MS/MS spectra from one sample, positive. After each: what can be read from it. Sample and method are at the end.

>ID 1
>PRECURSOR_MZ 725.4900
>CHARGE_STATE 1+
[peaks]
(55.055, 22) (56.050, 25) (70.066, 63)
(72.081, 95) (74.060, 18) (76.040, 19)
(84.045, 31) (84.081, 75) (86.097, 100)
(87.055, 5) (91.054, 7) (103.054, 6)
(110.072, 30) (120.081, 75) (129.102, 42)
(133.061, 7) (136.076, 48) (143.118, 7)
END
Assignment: Fragments with one fitting formula: 136.076 C8H10NO+, 129.102 C6H13N2O+, 120.081 C8H10N+, 110.072 C5H8N3+, 103.054 C8H7+, 91.054 C7H7+, 86.097 C5H12N+, 84.081 C5H10N+, 84.045 C4H6NO+, 76.040 C2H6NO2+, 74.060 C3H8NO+, 72.081 C4H10N+, 70.066 C4H8N+, 56.050 C3H6N+, 55.055 C4H7+. Commonly read as 136.076 (tyrosine immonium), 120.081 (phenylalanine immonium), 110.072 (histidine immonium), though other structures fit. Formula candidates: C46H65N2O5+ (score 0.17, explains 95%). Retention 5.6 min.

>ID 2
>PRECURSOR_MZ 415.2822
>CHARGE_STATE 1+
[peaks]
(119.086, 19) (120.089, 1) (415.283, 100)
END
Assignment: Likely formula C24H40O4 ([M+Na]+, ion C24H40NaO4+). (p = 0.81). Retention 5.7 min.
Annotated peaks: 415.283: precursor; 119.086: C9H11+
Ranked candidates for C24H40O4 [M+Na]+: Deoxycholic acid, CC(CCC(=O)O)C1CCC2C3CCC4CC(O)CCC4(C)C3CC(O)C12C 0.10; CCCCC(C)CC(O)C=CC1C(O)CC2C=C(CCCCC(=O)OC)CC21 0.05; Hyodeoxycholic acid, CC(CCC(=O)O)C1CCC2C3CC(O)C4CC(O)CCC4(C)C3CCC12C 0.05; ChenoDeoxyCholic acid, CC(CCC(=O)O)C1CCC2C3C(O)CC4CC(O)CCC4(C)C3CCC12C 0.03; COC(=O)CC(C)C1CCC2C3C(O)CC4CC(O)CCC4(C)C3CCC12C 0.03; other 0.74

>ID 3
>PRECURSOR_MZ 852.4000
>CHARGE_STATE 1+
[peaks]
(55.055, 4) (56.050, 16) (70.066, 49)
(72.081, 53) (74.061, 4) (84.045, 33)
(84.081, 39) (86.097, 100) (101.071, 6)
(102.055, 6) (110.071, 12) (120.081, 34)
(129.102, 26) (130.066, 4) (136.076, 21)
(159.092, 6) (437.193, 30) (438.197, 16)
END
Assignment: Fragments with one fitting formula: 159.092 C10H11N2+, 136.076 C8H10NO+, 129.102 C6H13N2O+, 120.081 C8H10N+, 110.071 C5H8N3+, 102.055 C4H8NO2+, 101.071 C4H9N2O+, 86.097 C5H12N+, 84.081 C5H10N+, 84.045 C4H6NO+, 72.081 C4H10N+, 70.066 C4H8N+, 56.050 C3H6N+. Commonly read as 136.076 (tyrosine immonium), 120.081 (phenylalanine immonium), 86.097 (leucine or isoleucine immonium), though other structures fit. Retention 5.5 min.

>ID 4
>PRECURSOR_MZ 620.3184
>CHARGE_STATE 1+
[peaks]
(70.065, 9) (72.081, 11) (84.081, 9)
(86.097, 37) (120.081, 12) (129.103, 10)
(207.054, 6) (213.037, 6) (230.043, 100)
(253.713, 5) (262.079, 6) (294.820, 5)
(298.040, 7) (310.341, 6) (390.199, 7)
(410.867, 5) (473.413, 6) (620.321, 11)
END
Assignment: Fragments with one fitting formula: 129.103 C6H13N2O+, 120.081 C8H10N+, 86.097 C5H12N+, 84.081 C5H10N+, 72.081 C4H10N+, 70.065 C4H8N+. Commonly read as 86.097 (leucine or isoleucine immonium), though other structures fit. Retention 5.6 min.

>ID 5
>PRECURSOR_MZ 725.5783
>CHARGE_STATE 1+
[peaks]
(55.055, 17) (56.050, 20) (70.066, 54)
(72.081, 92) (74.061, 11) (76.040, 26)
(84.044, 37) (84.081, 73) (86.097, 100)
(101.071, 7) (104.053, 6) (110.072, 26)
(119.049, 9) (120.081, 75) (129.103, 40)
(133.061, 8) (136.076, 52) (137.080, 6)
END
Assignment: Fragments with one fitting formula: 136.076 C8H10NO+, 129.103 C6H13N2O+, 120.081 C8H10N+, 110.072 C5H8N3+, 101.071 C4H9N2O+, 86.097 C5H12N+, 84.081 C5H10N+, 84.044 C4H6NO+, 76.040 C2H6NO2+, 74.061 C3H8NO+, 72.081 C4H10N+, 70.066 C4H8N+, 56.050 C3H6N+, 55.055 C4H7+. Commonly read as 136.076 (tyrosine immonium), 120.081 (phenylalanine immonium), 110.072 (histidine immonium), though other structures fit. Retention 5.6 min.

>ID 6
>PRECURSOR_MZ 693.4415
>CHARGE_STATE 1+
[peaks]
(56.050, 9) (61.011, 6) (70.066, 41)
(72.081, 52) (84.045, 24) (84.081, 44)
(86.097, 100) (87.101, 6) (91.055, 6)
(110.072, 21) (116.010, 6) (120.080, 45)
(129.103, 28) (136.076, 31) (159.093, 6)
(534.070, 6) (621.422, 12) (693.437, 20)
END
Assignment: Fragments with one fitting formula: 136.076 C8H10NO+, 129.103 C6H13N2O+, 120.080 C8H10N+, 110.072 C5H8N3+, 91.055 C7H7+, 86.097 C5H12N+, 84.081 C5H10N+, 84.045 C4H6NO+, 72.081 C4H10N+, 70.066 C4H8N+, 56.050 C3H6N+. Commonly read as 136.076 (tyrosine immonium), 120.080 (phenylalanine immonium), 110.072 (histidine immonium), though other structures fit. Retention 5.6 min.

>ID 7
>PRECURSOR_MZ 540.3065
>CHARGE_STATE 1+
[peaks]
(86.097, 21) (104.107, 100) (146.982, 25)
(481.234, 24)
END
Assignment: Likely formula C26H48NO7P ([M+Na]+, ion C26H48NNaO7P+). (p = 0.97). Retention 5.7 min.
Annotated peaks: 481.234: C23H39NaO7P+ loss of C3H9N; 146.982: C2H5NaO4P+; 104.107: C5H14NO+; 86.097: C5H12N+

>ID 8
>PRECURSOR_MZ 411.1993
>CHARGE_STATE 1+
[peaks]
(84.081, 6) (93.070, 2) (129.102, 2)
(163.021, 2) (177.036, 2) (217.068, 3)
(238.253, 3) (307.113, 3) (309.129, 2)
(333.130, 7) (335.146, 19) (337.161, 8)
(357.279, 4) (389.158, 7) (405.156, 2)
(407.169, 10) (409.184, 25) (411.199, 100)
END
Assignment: Fragments with one fitting formula: 129.102 C6H13N2O+, 93.070 C7H9+, 84.081 C5H10N+. Commonly read as 84.081 (lysine or pipecolate immonium), though other structures fit. Retention 5.7 min.

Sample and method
Sample origin: Mus musculus
Acquired on: Q Exactive
Study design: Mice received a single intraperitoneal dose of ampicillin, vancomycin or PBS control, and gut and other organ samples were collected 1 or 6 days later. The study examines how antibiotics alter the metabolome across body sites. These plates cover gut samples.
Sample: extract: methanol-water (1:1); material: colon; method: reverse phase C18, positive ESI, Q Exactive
Title: ABX 3D Mouse Plates 1-16
Repository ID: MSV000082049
